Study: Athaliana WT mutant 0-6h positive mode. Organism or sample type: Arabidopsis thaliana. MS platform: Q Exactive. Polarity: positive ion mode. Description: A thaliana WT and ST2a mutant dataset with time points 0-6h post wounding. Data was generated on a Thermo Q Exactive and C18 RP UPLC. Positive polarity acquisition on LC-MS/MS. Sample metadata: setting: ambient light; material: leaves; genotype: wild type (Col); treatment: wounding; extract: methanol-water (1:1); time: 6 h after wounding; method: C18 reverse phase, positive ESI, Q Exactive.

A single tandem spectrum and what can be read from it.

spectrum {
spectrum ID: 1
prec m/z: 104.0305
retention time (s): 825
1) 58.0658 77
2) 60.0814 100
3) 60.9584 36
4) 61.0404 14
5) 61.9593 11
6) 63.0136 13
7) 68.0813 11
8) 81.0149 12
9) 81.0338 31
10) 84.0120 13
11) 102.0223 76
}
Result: No confident match or formula.
